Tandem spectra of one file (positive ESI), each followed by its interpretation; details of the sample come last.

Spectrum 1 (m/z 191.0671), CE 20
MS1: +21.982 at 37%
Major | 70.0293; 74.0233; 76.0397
[M+H]+ of C6H10N2O5; best candidate, uncertain: H-ASP(GLY-OH)-OH, NC(CC(=O)NCC(=O)O)C(=O)O. Likely class: Carboxylic acids and derivatives. Estimated probability 0.57. Observed at 653 s.
Structure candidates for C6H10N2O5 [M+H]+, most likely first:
H-ASP(GLY-OH)-OH, NC(CC(=O)NCC(=O)O)C(=O)O: 0.57
NC(CC(=O)O)C(=O)NCC(=O)O: 0.08
other: 0.35
Peak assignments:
70.0293 = C3H4NO+
74.0233 = C2H4NO2+
76.0397 = C2H6NO2+

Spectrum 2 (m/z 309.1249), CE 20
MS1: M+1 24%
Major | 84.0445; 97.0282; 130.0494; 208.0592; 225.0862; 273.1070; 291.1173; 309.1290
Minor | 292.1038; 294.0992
Likely formula C11H20N2O8 ([M+H]+, ion C11H21N2O8+). Estimated probability 0.73. Observed at 659 s.
Peak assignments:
84.0445 = C4H6NO+
97.0282 = C5H5O2+
130.0494 = C5H8NO3+
208.0592 = C10H10NO4+
225.0862 = C10H13N2O4+ loss of CH8O4
273.1070 = C11H17N2O6+ loss of 2 H2O
291.1173 = C11H19N2O7+ loss of H2O
292.1038 = C11H18NO8+ loss of NH3
309.1290 = C11H21N2O8+ (precursor)

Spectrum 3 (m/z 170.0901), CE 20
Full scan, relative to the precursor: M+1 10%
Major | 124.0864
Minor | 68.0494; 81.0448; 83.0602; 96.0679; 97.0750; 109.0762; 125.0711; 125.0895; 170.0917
Likely 1-Methyl-L-histidine, Cn1cnc(CC(N)C(=O)O)c1 (C7H11N3O2, [M+H]+). Likely class: Carboxylic acids and derivatives. Estimated probability 0.72. Observed at 662 s.
Structure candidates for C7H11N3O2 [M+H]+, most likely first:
1-Methyl-L-histidine, Cn1cnc(CC(N)C(=O)O)c1: 0.72
3-methylhistidine, Cn1cncc1CC(N)C(=O)O: 0.04
2-amino-3-(2-methyl-1H-imidazol-5-yl)propanoic acid, Cc1ncc(CC(N)C(=O)O)[nH]1: 0.03
other: 0.21
Peak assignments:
81.0448 = C4H5N2+ (*c1cn(C)cn1)
83.0602 = C4H7N2+ (*c1cn(C)cn1)
97.0750 = C5H9N2+ (*Cc1cn(C)cn1)
109.0762 = C6H9N2+ loss of CH3NO2
124.0864 = C6H10N3+ loss of CH2O2
170.0917 = C7H12N3O2+ (precursor)

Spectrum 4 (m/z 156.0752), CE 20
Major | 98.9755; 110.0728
Composition C6H10N3O2+; not identified further. Some main peaks are unassigned, so the spectrum may be mixed. Observed at 666 s.

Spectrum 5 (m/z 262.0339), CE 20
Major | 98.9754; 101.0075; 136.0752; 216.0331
Likely tyrosine O-sulfate, NC(Cc1ccc(OS(=O)(=O)O)cc1)C(=O)O (C9H11NO6S, [M+H]+). Likely class: Carboxylic acids and derivatives. Estimated probability 0.73. Observed at 667 s.
Structure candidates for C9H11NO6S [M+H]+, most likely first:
tyrosine O-sulfate, NC(Cc1ccc(OS(=O)(=O)O)cc1)C(=O)O: 0.73
other: 0.27
Peak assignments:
98.9754 = H3O4S+
136.0752 = C8H10NO+ tyrosine immonium
216.0331 = C8H10NO4S+ loss of CH2O2

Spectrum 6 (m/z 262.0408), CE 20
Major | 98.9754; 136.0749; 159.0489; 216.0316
[M+H]+ of C9H11NO6S; best candidate, uncertain: tyrosine O-sulfate, NC(Cc1ccc(OS(=O)(=O)O)cc1)C(=O)O. Estimated probability 0.66. Observed at 668 s.
Peak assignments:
98.9754 = H3O4S+
136.0749 = C8H10NO+
159.0489 = C7H11O2S+
216.0316 = C8H10NO4S+ loss of CH2O2

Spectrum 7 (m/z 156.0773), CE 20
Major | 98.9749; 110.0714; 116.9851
Composition C6H10N3O2+; not identified further. Some main peaks are unassigned, so the spectrum may be mixed. Observed at 668 s.

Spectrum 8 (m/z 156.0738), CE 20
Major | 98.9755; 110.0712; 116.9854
Composition C6H10N3O2+; not identified further. Some main peaks are unassigned, so the spectrum may be mixed. Observed at 669 s.

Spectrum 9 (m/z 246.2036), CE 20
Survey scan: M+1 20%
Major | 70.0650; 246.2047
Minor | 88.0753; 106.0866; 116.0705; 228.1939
Best ion formula, uncertain: C13H28NO3+. A better scan would help confirm this. Estimated probability 0.71. Observed at 670 s.
Peak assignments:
70.0650 = C4H8N+
88.0753 = C4H10NO+
106.0866 = C4H12NO2+
116.0705 = C5H10NO2+
228.1939 = C13H26NO2+ loss of H2O
246.2047 = C13H28NO3+ (precursor)

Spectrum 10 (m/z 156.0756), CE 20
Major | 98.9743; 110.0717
[M+H]+ of C6H9N3O2: histidine, NC(Cc1c[nH]cn1)C(=O)O, or an isomer much like it. Likely class: Carboxylic acids and derivatives. Estimated probability 0.94. Observed at 676 s.
Structure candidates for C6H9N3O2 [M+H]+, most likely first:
histidine, NC(Cc1c[nH]cn1)C(=O)O: 0.47
other: 0.53
Peak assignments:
110.0717 = C5H8N3+ loss of CH2O2

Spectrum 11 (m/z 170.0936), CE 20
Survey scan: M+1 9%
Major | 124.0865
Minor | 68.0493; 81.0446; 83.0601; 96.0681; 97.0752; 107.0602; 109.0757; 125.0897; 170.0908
Likely 1-Methyl-L-histidine, Cn1cnc(CC(N)C(=O)O)c1 (C7H11N3O2, [M+H]+). Likely class: Carboxylic acids and derivatives. A better scan would help confirm this. Estimated probability 0.80. Observed at 679 s.
Structure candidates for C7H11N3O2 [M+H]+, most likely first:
1-Methyl-L-histidine, Cn1cnc(CC(N)C(=O)O)c1: 0.80
other: 0.20
Peak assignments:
81.0446 = C4H5N2+ (*c1cn(C)cn1)
83.0601 = C4H7N2+ (*c1cn(C)cn1)
97.0752 = C5H9N2+ (*Cc1cn(C)cn1)
109.0757 = C6H9N2+ loss of CH3NO2
124.0865 = C6H10N3+ loss of CH2O2
170.0908 = C7H12N3O2+ (precursor)

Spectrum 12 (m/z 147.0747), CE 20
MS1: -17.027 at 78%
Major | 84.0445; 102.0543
Likely Glutamine, NC(=O)CCC(N)C(=O)O (C5H10N2O3, [M+H]+). A better scan would help confirm this. Estimated probability 0.78. Observed at 689 s.
Structure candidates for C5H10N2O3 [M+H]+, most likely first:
Glutamine, NC(=O)CCC(N)C(=O)O: 0.78
other: 0.22
Peak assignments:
84.0445 = C4H6NO+ loss of CH5NO2
102.0543 = C4H8NO2+ loss of CH3NO

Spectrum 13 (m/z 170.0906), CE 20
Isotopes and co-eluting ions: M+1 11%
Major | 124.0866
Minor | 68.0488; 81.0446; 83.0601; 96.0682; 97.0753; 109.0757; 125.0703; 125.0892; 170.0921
Likely 1-Methyl-L-histidine, Cn1cnc(CC(N)C(=O)O)c1 (C7H11N3O2, [M+H]+). Likely class: Carboxylic acids and derivatives. Estimated probability 0.72. Observed at 694 s.
Structure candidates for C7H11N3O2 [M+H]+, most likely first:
1-Methyl-L-histidine, Cn1cnc(CC(N)C(=O)O)c1: 0.72
3-methylhistidine, Cn1cncc1CC(N)C(=O)O: 0.04
2-amino-3-(2-methyl-1H-imidazol-5-yl)propanoic acid, Cc1ncc(CC(N)C(=O)O)[nH]1: 0.03
other: 0.21
Peak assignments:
68.0488 = C4H6N+
83.0601 = C4H7N2+ (*c1cn(C)cn1)
97.0753 = C5H9N2+ (*Cc1cn(C)cn1)
109.0757 = C6H9N2+ loss of CH3NO2
124.0866 = C6H10N3+ loss of CH2O2
125.0703 = C6H9N2O+ loss of CH3NO
170.0921 = C7H12N3O2+ (precursor)

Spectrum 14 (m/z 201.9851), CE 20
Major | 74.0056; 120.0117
Likely Cysteine-S-sulfate, NC(CSS(=O)(=O)O)C(=O)O (C3H7NO5S2, [M+H]+). Likely class: Carboxylic acids and derivatives. Estimated probability 0.80. Observed at 695 s.
Structure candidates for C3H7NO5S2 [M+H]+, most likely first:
Cysteine-S-sulfate, NC(CSS(=O)(=O)O)C(=O)O: 0.80
other: 0.20
Peak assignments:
74.0056 = C2H4NS+
120.0117 = C3H6NO2S+ loss of H2O3S

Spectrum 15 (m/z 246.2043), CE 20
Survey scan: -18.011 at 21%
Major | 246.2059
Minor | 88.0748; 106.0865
Likely formula C13H27NO3 ([M+H]+, ion C13H28NO3+). Likely class: Fatty Acyls. A better scan would help confirm this. Estimated probability 0.81. Observed at 695 s.
Peak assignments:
88.0748 = C4H10NO+
106.0865 = C4H12NO2+
246.2059 = C13H28NO3+ (precursor)

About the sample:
Organism: Homo sapiens
Acquired on: Bruker Impact II QqTOF
Preparation in this study: Serum extracted with methanol and methyl tert-butyl ether, polar phase reconstituted in acetonitrile/water; HILIC (SeQuant ZIC-pHILIC) LC-MS/MS on Bruker Impact II QqTOF, data-dependent acquisition, positive mode.
Study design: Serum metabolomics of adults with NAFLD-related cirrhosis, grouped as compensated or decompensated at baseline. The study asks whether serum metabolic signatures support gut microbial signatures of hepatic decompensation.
Clinical group: decompensated NAFLD-related cirrhosis
Method: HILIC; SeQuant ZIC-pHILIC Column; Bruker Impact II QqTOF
Material: serum
Data set: Cirrhosis-related metabolomics study
Repository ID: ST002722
